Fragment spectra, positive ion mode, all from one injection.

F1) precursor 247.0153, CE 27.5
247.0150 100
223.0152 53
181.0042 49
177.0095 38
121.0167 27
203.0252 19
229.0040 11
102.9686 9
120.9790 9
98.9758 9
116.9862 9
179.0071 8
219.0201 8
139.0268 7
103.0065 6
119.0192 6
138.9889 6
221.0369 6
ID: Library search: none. No formula scored well. Neutral losses: H2O to 229.0040, CO to 219.0201, CO2 to 203.0252.

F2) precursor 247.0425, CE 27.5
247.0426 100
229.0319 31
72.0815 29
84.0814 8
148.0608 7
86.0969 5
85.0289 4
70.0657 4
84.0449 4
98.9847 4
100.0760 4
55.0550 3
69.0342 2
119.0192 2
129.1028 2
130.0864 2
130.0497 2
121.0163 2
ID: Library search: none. No formula scored well. Neutral losses: H2O to 229.0319. Small ions: 85.0289 C4H5O2+, 84.0449 C4H6NO+.

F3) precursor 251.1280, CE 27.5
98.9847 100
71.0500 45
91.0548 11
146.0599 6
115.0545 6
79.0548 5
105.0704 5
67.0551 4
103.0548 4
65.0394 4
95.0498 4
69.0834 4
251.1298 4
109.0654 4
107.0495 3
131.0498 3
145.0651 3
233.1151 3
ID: Likely formula C14H18O4 ([M+H]+, ion C14H19O4+). Much of the strong signal is not assigned to this ion.

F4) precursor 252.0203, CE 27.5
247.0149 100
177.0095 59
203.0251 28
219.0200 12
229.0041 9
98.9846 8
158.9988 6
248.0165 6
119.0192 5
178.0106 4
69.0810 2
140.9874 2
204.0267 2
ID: Likely metal adduct ion. Estimated probability 0.52.

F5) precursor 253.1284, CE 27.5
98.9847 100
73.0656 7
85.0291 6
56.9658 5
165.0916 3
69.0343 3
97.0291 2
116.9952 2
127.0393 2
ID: Tentative composition C10H21O7+. The call may need more than this one scan. Much of the strong signal is not assigned to this ion.

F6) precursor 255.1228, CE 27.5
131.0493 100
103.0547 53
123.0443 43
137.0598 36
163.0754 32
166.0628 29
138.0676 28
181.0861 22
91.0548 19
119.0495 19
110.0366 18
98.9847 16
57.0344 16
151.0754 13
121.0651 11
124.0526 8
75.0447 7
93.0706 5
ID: Likely formula C13H18O5 ([M+H]+, ion C13H19O5+). Estimated probability 0.88.
Peak assignments: 181.0861 C10H13O3+ loss of C3H6O2; 166.0628 C9H10O3+•; 163.0754 C10H11O2+ loss of C3H8O3; 151.0754 C9H11O2+ loss of C4H8O3; 138.0676 C8H10O2+•; 137.0598 C8H9O2+ loss of C5H10O3; 131.0493 C9H7O+ loss of C4H12O4; 123.0443 C7H7O2+ loss of C6H12O3; 121.0651 C8H9O+ loss of C5H10O4; 119.0495 C8H7O+ loss of C5H12O4; 110.0366 C6H6O2+•; 103.0547 C8H7+ loss of C5H12O5; 93.0706 C7H9+ loss of C6H10O5; 91.0548 C7H7+ loss of C6H12O5; 75.0447 C3H7O2+ loss of C10H12O3; 57.0344 C3H5O+ loss of C10H14O4

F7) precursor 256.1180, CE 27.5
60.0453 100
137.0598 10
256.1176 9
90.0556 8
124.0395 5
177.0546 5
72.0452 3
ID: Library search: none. No formula scored well. Small ions: 124.0395 C6H6NO2+, 90.0556 C3H8NO2+.

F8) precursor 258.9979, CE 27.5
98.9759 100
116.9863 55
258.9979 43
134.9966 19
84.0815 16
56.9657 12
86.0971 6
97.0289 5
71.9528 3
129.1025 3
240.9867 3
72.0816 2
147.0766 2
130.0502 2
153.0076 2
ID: Likely inorganic or metal-containing ion. Estimated probability 0.80.

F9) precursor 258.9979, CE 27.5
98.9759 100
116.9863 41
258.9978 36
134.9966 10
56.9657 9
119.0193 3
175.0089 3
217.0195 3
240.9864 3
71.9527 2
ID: Likely inorganic or metal-containing ion. Estimated probability 0.80.

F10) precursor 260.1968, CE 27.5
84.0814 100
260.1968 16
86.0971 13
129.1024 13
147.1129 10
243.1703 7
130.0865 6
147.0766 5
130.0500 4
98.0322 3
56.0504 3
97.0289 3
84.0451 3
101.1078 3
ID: Tentatively H-Lys-Leu-OH, CC(C)CC(NC(=O)C(N)CCCCN)C(=O)O or a related isomer (C12H25N3O3, [M+H]+). Likely class: Carboxylic acids and derivatives. Estimated probability 0.57.
Possible structures for C12H25N3O3 [M+H]+ (probability): H-Lys-Leu-OH, CC(C)CC(NC(=O)C(N)CCCCN)C(=O)O, p=0.57; Lysyl-Isoleucine, CCC(C)C(NC(=O)C(N)CCCCN)C(=O)O, p=0.04; none of these, p=0.39
Peak assignments: 260.1968 C12H26N3O3+ precursor; 243.1703 C12H23N2O3+ loss of NH3; 147.1129 C6H15N2O2+ loss of C6H11NO; 147.0766 C5H11N2O3+ loss of C7H15N; 130.0865 C6H12NO2+ loss of C6H14N2O; 129.1024 C6H13N2O+ loss of C6H13NO2; 86.0971 C5H12N+ loss of C7H14N2O3; 84.0814 C5H10N+ loss of C7H16N2O3

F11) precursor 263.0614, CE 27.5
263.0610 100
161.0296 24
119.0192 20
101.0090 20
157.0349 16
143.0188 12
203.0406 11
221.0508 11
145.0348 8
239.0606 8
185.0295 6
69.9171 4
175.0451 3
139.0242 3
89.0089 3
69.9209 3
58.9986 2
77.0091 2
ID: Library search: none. No formula scored well. Neutral losses: C2H2O to 221.0508, C2H4O2 to 203.0406, C6H10O5 to 101.0090.

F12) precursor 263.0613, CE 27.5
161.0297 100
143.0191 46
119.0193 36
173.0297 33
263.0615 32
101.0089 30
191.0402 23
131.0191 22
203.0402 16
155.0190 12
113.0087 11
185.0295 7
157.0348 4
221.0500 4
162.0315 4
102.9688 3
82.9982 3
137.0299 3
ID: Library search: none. No formula scored well. Neutral losses: C2H4O2 to 203.0402, C5H8O4 to 131.0191, C6H10O5 to 101.0089.

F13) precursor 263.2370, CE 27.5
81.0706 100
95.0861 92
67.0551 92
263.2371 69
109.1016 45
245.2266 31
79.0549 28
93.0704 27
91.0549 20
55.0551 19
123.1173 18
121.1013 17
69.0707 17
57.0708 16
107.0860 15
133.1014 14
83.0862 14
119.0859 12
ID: Ion formula C18H31O+; adduct and structure open. Estimated probability 1.00.
Peak assignments: 263.2371 C18H31O+ precursor; 245.2266 C18H29+ loss of H2O; 133.1014 C10H13+ loss of C8H18O; 123.1173 C9H15+ loss of C9H16O; 121.1013 C9H13+ loss of C9H18O; 119.0859 C9H11+ loss of C9H20O; 109.1016 C8H13+ loss of C10H18O; 107.0860 C8H11+ loss of C10H20O; 95.0861 C7H11+ loss of C11H20O; 93.0704 C7H9+ loss of C11H22O; 91.0549 C7H7+ loss of C11H24O; 83.0862 C6H11+ loss of C12H20O; 81.0706 C6H9+ loss of C12H22O; 79.0549 C6H7+ loss of C12H24O; 69.0707 C5H9+ loss of C13H22O; 67.0551 C5H7+ loss of C13H24O; 57.0708 C4H9+; 55.0551 C4H7+

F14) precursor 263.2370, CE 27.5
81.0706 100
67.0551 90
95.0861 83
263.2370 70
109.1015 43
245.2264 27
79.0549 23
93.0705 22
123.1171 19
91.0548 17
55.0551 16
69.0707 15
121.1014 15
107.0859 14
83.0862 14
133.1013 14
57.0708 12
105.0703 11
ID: Ion formula C18H31O+; adduct and structure open. Estimated probability 1.00.
Peak assignments: 263.2370 C18H31O+ precursor; 245.2264 C18H29+ loss of H2O; 133.1013 C10H13+ loss of C8H18O; 123.1171 C9H15+ loss of C9H16O; 121.1014 C9H13+ loss of C9H18O; 109.1015 C8H13+ loss of C10H18O; 107.0859 C8H11+ loss of C10H20O; 105.0703 C8H9+ loss of C10H22O; 95.0861 C7H11+ loss of C11H20O; 93.0705 C7H9+ loss of C11H22O; 91.0548 C7H7+ loss of C11H24O; 83.0862 C6H11+ loss of C12H20O; 81.0706 C6H9+ loss of C12H22O; 79.0549 C6H7+ loss of C12H24O; 69.0707 C5H9+ loss of C13H22O; 67.0551 C5H7+ loss of C13H24O; 57.0708 C4H9+; 55.0551 C4H7+

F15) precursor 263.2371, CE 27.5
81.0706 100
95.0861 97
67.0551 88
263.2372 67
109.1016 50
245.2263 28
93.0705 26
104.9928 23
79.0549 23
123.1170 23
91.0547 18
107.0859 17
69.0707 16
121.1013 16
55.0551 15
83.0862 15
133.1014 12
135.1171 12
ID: Ion formula C18H31O+; adduct and structure open. Estimated probability 1.00.
Peak assignments: 263.2372 C18H31O+ precursor; 245.2263 C18H29+ loss of H2O; 135.1171 C10H15+ loss of C8H16O; 133.1014 C10H13+ loss of C8H18O; 123.1170 C9H15+ loss of C9H16O; 121.1013 C9H13+ loss of C9H18O; 109.1016 C8H13+ loss of C10H18O; 107.0859 C8H11+ loss of C10H20O; 95.0861 C7H11+ loss of C11H20O; 93.0705 C7H9+ loss of C11H22O; 91.0547 C7H7+ loss of C11H24O; 83.0862 C6H11+ loss of C12H20O; 81.0706 C6H9+ loss of C12H22O; 79.0549 C6H7+ loss of C12H24O; 69.0707 C5H9+ loss of C13H22O; 67.0551 C5H7+ loss of C13H24O; 55.0551 C4H7+

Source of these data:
Source given for the study: Platycodon grandiflorus
MS platform: Q Exactive
Project: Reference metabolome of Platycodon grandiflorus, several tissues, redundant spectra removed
